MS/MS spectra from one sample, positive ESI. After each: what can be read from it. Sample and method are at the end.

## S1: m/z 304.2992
58.066	19.6% = C3H8N+
91.054	54.0% = C7H7+
92.058	3.7%
212.237	27.7% = C14H30N+ loss of C7H8
213.241	4.1%
304.299	100.0% = precursor
Result: [M]+ of C21H38N; probably Benzododecinium, CCCCCCCCCCCC[N+](C)(C)Cc1ccccc1 or a near isomer. Likely class: Benzene and substituted derivatives. Confidence 0.83. It comes off at 307 s.
Structure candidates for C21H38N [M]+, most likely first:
- Benzododecinium, CCCCCCCCCCCC[N+](C)(C)Cc1ccccc1 0.83
- something else 0.17

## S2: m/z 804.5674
59.050	91.8% = C3H7O+
103.075	14.7% = C5H11O2+
117.091	14.6% = C6H13O2+
131.070	100.0% = C6H11O3+
132.074	4.7%
175.133	6.2% = C9H19O3+
189.112	5.1% = C9H17O4+
Result: Tentative composition C39H82NO15+. Confidence 0.69. It comes off at 307 s.
Structure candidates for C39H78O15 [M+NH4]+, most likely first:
- CC(O)COC(C)COC(C)COC(C)COC(C)COC(C)COC(C)COC(C)COC(C)COC(C)COC(C)COC(C)COC(C)C(=O)O (in silico) 0.11
- CC(O)COC(C)COC(C)COC(C)COC(C)COC(C)COC(C)COC(C)COC(C)COC(C)COC(C)COC(C)COCCC(=O)O 0.06
- something else 0.83

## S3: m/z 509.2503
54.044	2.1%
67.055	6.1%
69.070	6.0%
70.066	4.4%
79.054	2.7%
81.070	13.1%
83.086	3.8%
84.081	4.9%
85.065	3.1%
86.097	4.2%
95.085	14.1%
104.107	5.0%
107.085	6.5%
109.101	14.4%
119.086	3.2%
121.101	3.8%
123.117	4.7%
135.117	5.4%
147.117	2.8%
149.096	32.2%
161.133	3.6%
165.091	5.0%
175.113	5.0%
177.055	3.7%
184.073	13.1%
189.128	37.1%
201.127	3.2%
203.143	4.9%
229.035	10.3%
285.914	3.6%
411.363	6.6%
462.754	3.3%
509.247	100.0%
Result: Fragments with one fitting formula: 161.133 C12H17+, 147.117 C11H15+, 135.117 C10H15+, 123.117 C9H15+, 121.101 C9H13+, 119.086 C9H11+, 109.101 C8H13+, 107.085 C8H11+, 104.107 C5H14NO+, 95.085 C7H11+, 86.097 C5H12N+, 84.081 C5H10N+, 83.086 C6H11+, 81.070 C6H9+, 79.054 C6H7+, 70.066 C4H8N+, 69.070 C5H9+, 67.055 C5H7+. It comes off at 308 s.

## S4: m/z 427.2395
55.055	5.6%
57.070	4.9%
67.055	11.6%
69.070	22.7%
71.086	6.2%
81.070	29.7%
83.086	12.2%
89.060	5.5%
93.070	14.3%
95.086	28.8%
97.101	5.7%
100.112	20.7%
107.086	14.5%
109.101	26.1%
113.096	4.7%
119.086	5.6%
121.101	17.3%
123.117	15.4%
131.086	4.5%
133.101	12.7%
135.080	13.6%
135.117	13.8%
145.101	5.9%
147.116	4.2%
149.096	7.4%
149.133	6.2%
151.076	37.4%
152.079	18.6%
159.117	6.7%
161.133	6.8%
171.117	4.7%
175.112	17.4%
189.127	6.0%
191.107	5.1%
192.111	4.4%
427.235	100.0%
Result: Fragments with one fitting formula: 171.117 C13H15+, 161.133 C12H17+, 159.117 C12H15+, 149.133 C11H17+, 147.116 C11H15+, 145.101 C11H13+, 135.117 C10H15+, 133.101 C10H13+, 131.086 C10H11+, 123.117 C9H15+, 121.101 C9H13+, 119.086 C9H11+, 109.101 C8H13+, 107.086 C8H11+, 100.112 C6H14N+, 97.101 C7H13+, 95.086 C7H11+, 93.070 C7H9+, 89.060 C4H9O2+, 83.086 C6H11+, 81.070 C6H9+, 71.086 C5H11+, 69.070 C5H9+, 67.055 C5H7+, 57.070 C4H9+, 55.055 C4H7+. It comes off at 308 s.

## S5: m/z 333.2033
57.070	0.7% = C4H9+
58.066	1.7%
67.055	1.4% = C5H7+
69.070	1.5% = C5H9+
81.070	3.2% = C6H9+
83.085	0.6% = C6H11+
91.054	7.2% = C7H7+
92.057	0.6%
93.070	0.8% = C7H9+
95.085	3.4% = C7H11+
96.089	0.5%
105.034	0.5% = C7H5O+
107.085	0.7% = C8H11+
109.101	2.2% = C8H13+
119.086	0.7% = C9H11+
121.101	1.8% = C9H13+
123.044	9.2% = C7H7O2+
123.117	1.2% = C9H15+
135.117	0.7% = C10H15+
149.060	6.5% = C9H9O2+
150.063	0.6%
195.099	0.6% = C9H16NaO3+
228.877	0.6%
240.268	3.4%
241.272	0.5%
268.871	0.7%
279.231	2.2%
286.885	0.6%
333.203	100.0% = precursor
Result: Tentative composition C18H30NaO4+. Confidence 0.58. It comes off at 308 s.

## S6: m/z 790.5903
57.034	6.7% = C3H5O+
59.050	100.0% = C3H7O+
115.076	5.9% = C6H11O2+
117.091	38.7% = C6H13O2+
175.133	13.4% = C9H19O3+
Result: [M+NH4]+ of C39H80O14, probably CC(O)COC(C)COC(C)COC(C)COC(C)COC(C)COC(C)COC(C)COC(C)COC(C)COC(C)COC(C)COC(C)CO. Likely class: Organooxygen compounds. Confidence 0.77. It comes off at 309 s.
Structure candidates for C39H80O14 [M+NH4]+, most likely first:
- CC(O)COC(C)COC(C)COC(C)COC(C)COC(C)COC(C)COC(C)COC(C)COC(C)COC(C)COC(C)COC(C)CO 0.77
- something else 0.23

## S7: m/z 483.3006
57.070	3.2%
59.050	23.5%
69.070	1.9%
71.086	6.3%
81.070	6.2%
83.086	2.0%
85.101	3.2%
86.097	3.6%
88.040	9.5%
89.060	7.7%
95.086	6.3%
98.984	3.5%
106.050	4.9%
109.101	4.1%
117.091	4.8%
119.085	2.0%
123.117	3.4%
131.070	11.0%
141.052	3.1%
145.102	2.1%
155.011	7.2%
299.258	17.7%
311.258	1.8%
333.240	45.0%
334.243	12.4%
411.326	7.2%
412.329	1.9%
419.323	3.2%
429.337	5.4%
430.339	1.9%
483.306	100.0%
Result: Fragments with one fitting formula: 123.117 C9H15+, 109.101 C8H13+, 106.050 C3H8NO3+, 95.086 C7H11+, 89.060 C4H9O2+, 88.040 C3H6NO2+, 86.097 C5H12N+, 85.101 C6H13+, 81.070 C6H9+, 71.086 C5H11+, 59.050 C3H7O+, 57.070 C4H9+. It comes off at 309 s.

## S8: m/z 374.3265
55.055	10.4% = C4H7+
67.055	49.3% = C5H7+
69.070	22.6% = C5H9+
79.055	10.3% = C6H7+
81.070	90.4% = C6H9+
83.086	17.5% = C6H11+
91.054	13.1% = C7H7+
93.070	20.6% = C7H9+
95.086	88.0% = C7H11+
97.101	12.5% = C7H13+
105.070	13.3% = C8H9+
107.085	19.2% = C8H11+
109.101	57.8% = C8H13+
119.086	12.7% = C9H11+
121.101	29.8% = C9H13+
123.117	47.9% = C9H15+
131.086	14.6% = C10H11+
133.102	20.8% = C10H13+
135.117	31.3% = C10H15+
137.132	14.7% = C10H17+
145.101	18.5% = C11H13+
147.117	20.2% = C11H15+
149.096	11.8% = C10H13O+
155.107	12.9% = C9H15O2+
159.117	13.3% = C12H15+
161.133	21.3% = C12H17+
173.117	24.1% = C9H17O3+
243.211	21.3% = C18H27+
261.221	52.8% = C18H29O+
262.224	11.3%
279.231	100.0% = C18H31O2+ loss of C3H13NO2
280.235	19.0%
297.242	45.6% = C18H33O3+ loss of C3H11NO
298.245	12.0%
303.230	17.1%
321.242	25.8%
Result: Likely formula C21H40O4 ([M+NH4]+, ion C21H44NO4+). Confidence 0.89. It comes off at 309 s.

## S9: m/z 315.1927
57.070	6.3% = C4H9+
67.055	4.8% = C5H7+
69.070	4.1% = C5H9+
71.086	5.5% = C5H11+
76.040	4.8%
81.070	10.3% = C6H9+
83.086	6.0% = C6H11+
91.054	4.0% = C7H7+
95.086	10.9% = C7H11+
105.034	10.5% = C7H5O+
109.101	5.2% = C8H13+
121.101	7.1% = C9H13+
123.117	2.5% = C9H15+
135.117	5.0% = C10H15+
149.060	58.6% = C9H9O2+
149.133	2.4% = C11H17+
150.063	5.0%
279.231	5.6%
315.193	100.0% = precursor
Result: Likely formula C20H26O3 ([M+H]+, ion C20H27O3+). Confidence 0.71. It comes off at 310 s.
Structure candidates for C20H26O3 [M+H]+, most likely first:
- CC(C)c1ccc2c(c1)C(=O)CC1C(C)(C(=O)O)CCCC21C 0.25
- CC(C)c1ccc2c(c1)C(=O)CC1C(C)(OC=O)CCCC21C 0.12
- C=C(CO)c1ccc2c(c1)CCC1C(C)(C(=O)O)CCCC21C 0.07
- Estradiol acetate, CC(=O)Oc1ccc2c(c1)CCC1C2CCC2(C)C(O)CCC12 0.05
- CC(C)c1c(O)ccc2c1C=CC1C(C)(C(=O)O)CCCC21C 0.03
- something else 0.48

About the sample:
Source: Mus musculus
Mass spectrometer: Q Exactive
Preparation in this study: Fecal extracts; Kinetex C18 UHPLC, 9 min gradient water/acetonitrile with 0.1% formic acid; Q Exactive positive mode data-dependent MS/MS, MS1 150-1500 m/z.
Method: C18 UHPLC, Q Exactive, positive mode
Material: feces
Strain: C57BL/6N
Title: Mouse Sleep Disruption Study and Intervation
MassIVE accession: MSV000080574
